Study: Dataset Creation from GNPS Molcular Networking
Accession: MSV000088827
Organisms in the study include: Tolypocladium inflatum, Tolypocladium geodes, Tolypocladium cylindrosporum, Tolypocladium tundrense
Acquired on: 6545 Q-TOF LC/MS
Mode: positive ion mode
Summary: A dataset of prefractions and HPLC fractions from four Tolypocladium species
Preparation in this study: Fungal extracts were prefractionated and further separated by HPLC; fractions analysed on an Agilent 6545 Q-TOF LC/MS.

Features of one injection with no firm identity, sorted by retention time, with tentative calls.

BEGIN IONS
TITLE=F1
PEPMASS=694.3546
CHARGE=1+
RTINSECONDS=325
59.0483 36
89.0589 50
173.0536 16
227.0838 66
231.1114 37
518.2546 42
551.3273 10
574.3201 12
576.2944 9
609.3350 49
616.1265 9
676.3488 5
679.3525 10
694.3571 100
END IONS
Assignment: By mass alone: 89.0589 C4H9O2+, 59.0483 C3H7O+.

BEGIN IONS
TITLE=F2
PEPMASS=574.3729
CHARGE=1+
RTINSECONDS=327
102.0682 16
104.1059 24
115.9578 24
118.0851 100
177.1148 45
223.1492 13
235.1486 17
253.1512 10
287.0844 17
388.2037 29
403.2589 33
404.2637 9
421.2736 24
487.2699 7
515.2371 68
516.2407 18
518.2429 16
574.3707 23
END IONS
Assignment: By mass alone: 118.0851 C5H12NO2+, 104.1059 C5H14NO+.

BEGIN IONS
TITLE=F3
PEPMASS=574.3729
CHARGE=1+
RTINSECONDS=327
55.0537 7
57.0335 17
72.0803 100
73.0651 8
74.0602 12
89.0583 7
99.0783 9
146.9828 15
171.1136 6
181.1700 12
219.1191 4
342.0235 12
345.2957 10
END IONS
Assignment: By mass alone: 74.0602 C3H8NO+, 73.0651 C4H9O+, 72.0803 C4H10N+, 57.0335 C3H5O+, 55.0537 C4H7+.

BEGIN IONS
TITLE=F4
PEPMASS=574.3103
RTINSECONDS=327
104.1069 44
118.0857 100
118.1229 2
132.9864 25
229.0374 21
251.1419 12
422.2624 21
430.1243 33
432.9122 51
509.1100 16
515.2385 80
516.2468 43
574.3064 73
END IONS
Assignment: Losses from the precursor: C3H9N to 515.2385. By mass alone: 118.0857 C5H12NO2+, 104.1069 C5H14NO+.

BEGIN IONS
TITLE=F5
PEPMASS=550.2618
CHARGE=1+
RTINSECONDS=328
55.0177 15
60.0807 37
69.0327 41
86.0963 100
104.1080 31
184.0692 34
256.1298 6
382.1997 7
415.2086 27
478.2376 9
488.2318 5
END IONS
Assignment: Tentative formulas, best first: C26H41NNaO10+, score 0.29. By mass alone: 86.0963 C5H12N+, 60.0807 C3H10N+, 55.0177 C3H3O+.

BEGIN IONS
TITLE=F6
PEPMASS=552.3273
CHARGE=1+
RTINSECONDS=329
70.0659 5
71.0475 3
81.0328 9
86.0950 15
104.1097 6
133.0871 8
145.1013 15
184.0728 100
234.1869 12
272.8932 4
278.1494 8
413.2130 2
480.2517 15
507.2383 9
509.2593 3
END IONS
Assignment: Ion formula probably C26H51NO9P+.
Annotated peaks: m/z 278.1494 C12H25NO4P+ | m/z 184.0728 C5H15NO4P+ | m/z 145.1013 C11H13+ | m/z 81.0328 C5H5O+ | m/z 70.0659 C4H8N+

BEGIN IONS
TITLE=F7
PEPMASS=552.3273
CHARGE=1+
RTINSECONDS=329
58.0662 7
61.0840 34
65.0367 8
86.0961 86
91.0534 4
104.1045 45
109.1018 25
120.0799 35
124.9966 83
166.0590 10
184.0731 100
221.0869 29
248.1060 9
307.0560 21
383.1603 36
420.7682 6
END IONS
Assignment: Ion formula probably C26H51NO9P+.

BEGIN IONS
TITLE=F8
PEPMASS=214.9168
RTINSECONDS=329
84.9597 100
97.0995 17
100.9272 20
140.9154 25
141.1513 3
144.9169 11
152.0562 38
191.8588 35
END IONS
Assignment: Reads as inorganic or metal-containing ion.

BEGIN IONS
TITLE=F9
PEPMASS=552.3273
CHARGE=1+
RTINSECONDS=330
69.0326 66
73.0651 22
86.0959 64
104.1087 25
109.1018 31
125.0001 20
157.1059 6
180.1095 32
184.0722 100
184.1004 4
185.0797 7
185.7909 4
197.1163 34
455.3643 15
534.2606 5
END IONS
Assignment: A weak lead: PC 18:1;O, C26H50NO9P, [M+H]+.
Annotated peaks: m/z 197.1163 C11H17O3+ | m/z 185.0797 C9H13O4+ | m/z 184.0722 C5H15NO4P+ | m/z 125.0001 C2H6O4P+ | m/z 109.1018 C8H13+ | m/z 86.0959 C5H12N+ | m/z 73.0651 C4H9O+ | m/z 69.0326 C4H5O+

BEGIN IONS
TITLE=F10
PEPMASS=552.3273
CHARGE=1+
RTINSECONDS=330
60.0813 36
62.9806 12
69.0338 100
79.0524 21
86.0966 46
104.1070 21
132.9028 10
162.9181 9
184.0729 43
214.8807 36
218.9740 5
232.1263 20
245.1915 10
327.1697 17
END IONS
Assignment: Ion formula probably C26H51NO9P+. A better scan would help confirm this.
Annotated peaks: m/z 184.0729 C5H15NO4P+ | m/z 104.1070 C5H14NO+ | m/z 86.0966 C5H12N+ | m/z 69.0338 C4H5O+ | m/z 60.0813 C3H10N+

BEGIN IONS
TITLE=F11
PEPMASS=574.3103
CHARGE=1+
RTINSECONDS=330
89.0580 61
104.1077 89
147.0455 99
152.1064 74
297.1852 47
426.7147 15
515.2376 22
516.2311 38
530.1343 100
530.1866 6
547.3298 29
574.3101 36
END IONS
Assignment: Ion formula probably C26H50NNaO9P+. This ion alone may not settle the call.

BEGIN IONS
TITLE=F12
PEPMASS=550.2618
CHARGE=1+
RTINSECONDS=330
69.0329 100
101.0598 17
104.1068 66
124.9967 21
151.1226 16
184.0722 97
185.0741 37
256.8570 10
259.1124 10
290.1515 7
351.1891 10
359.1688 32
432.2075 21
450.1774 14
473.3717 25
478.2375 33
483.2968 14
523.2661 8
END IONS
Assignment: By mass alone: 151.1226 C9H15N2+, 104.1068 C5H14NO+, 101.0598 C5H9O2+.

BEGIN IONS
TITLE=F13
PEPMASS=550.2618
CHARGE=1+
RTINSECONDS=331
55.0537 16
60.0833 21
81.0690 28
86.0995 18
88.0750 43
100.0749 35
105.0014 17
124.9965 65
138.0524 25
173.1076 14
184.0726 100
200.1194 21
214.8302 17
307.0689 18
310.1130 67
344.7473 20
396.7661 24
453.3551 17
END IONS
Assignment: By mass alone: 88.0750 C4H10NO+, 81.0690 C6H9+, 55.0537 C4H7+.

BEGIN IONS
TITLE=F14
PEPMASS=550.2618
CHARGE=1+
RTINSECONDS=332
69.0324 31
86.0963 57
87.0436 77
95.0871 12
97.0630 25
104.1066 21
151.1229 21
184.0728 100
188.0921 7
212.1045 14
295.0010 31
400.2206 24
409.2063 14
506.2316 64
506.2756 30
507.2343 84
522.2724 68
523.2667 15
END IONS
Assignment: By mass alone: 151.1229 C9H15N2+, 104.1066 C5H14NO+, 87.0436 C4H7O2+, 86.0963 C5H12N+.

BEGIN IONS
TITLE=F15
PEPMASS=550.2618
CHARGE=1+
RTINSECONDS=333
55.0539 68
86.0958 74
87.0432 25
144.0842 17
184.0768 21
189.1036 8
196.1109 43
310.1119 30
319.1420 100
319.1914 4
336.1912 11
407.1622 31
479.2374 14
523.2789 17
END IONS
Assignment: By mass alone: 87.0432 C4H7O2+, 86.0958 C5H12N+, 55.0539 C4H7+.

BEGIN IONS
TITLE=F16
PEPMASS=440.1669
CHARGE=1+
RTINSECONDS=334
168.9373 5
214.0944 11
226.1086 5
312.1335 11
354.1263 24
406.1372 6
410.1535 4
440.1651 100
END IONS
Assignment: Tentative formulas, best first: C20H30N3O4S2+, score 0.10.

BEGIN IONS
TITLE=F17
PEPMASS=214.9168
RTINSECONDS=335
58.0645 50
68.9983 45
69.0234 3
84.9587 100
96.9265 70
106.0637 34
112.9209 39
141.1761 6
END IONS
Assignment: Ion formula probably C3H2Cl2N2O3P+. A better scan would help confirm this. Some main peaks are unassigned, so the spectrum may be mixed.

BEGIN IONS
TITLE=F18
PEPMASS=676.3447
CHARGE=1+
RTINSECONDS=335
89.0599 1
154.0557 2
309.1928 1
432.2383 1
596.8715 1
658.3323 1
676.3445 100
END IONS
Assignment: Losses from the precursor: H2O to 658.3323. By mass alone: 89.0599 C4H9O2+.

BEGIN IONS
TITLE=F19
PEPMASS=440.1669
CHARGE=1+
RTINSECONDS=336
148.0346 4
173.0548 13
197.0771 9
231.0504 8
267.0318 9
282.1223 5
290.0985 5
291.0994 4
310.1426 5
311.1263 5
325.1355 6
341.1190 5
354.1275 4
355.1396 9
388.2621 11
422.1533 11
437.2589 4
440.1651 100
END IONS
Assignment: Losses from the precursor: C5H7NO3 to 311.1263. By mass alone: 173.0548 C6H9N2O4+.

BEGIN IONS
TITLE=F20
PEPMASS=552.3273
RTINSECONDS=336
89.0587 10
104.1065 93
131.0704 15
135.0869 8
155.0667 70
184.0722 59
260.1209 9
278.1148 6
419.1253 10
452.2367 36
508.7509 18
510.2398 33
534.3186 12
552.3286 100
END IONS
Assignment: Ion formula probably C26H51NO9P+. A better scan would help confirm this.
Annotated peaks: m/z 552.3286 C26H51NO9P+ precursor | m/z 534.3186 C26H49NO8P+ (H2O lost) | m/z 278.1148 C11H21NO5P+ | m/z 184.0722 C5H15NO4P+ | m/z 131.0704 C6H11O3+ | m/z 104.1065 C5H14NO+ | m/z 89.0587 C4H9O2+

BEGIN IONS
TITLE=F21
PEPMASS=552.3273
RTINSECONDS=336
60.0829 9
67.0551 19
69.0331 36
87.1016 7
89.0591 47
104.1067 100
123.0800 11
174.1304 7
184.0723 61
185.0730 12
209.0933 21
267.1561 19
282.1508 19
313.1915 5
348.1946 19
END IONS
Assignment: Ion formula probably C26H51NO9P+. A better scan would help confirm this.
Annotated peaks: m/z 348.1946 C16H31NO5P+ | m/z 313.1915 C17H30O3P+ | m/z 209.0933 C8H18O4P+ | m/z 184.0723 C5H15NO4P+ | m/z 123.0800 C8H11O+ | m/z 104.1067 C5H14NO+ | m/z 89.0591 C4H9O2+ | m/z 69.0331 C4H5O+ | m/z 67.0551 C5H7+

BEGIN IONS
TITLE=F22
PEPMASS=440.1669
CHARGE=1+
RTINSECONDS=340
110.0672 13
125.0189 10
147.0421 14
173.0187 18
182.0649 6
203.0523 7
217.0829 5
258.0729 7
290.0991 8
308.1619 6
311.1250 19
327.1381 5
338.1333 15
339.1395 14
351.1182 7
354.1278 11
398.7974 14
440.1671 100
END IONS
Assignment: Ion formula probably C20H22N7O5+. A better scan would help confirm this.
Annotated peaks: m/z 440.1671 C20H22N7O5+ precursor | m/z 351.1182 C17H15N6O3+ (C3H7NO2 lost) | m/z 338.1333 C13H18N6O5+• | m/z 311.1250 C15H15N6O2+ | m/z 290.0991 C11H12N7O3+ | m/z 258.0729 C10H8N7O2+ | m/z 173.0187 C5H5N2O5+
Ranked candidates for C20H23N7O6 [M+H-H2O]+: 5,10-Methylenetetrahydrofolate, Nc1nc2c(c(=O)[nH]1)N1CN(c3ccc(C(=O)NC(CCC(=O)O)C(=O)O)cc3)CC1CN2 20% | none of these 80%

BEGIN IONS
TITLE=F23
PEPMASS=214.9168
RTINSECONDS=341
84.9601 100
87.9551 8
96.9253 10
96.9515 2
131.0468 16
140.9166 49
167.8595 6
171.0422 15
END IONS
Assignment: Reads as inorganic or metal-containing ion.

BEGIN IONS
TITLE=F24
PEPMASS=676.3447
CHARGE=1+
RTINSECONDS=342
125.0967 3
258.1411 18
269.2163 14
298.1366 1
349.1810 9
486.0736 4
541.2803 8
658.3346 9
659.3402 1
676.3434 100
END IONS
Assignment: Ion formula probably C37H51NNaO9+.
Annotated peaks: m/z 676.3434 C37H51NNaO9+ precursor | m/z 658.3346 C37H49NNaO8+ (H2O lost) | m/z 541.2803 C31H41O8+ | m/z 258.1411 C20H18+• | m/z 125.0967 C8H13O+
Ranked candidates for C37H51NO9 [M+Na]+: CC(C)=CC1OC2C(OC3C(O)CC4(C)C(O)(CCC5CC6(O)c7c(CC8OC8(C)C)cccc7NC6(O)C54C)C34OC24)C(C)(C)O1 11% | none of these 89%

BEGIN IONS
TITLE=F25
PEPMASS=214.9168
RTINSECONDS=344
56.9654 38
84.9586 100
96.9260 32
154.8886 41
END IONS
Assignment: Reads as inorganic or metal-containing ion.
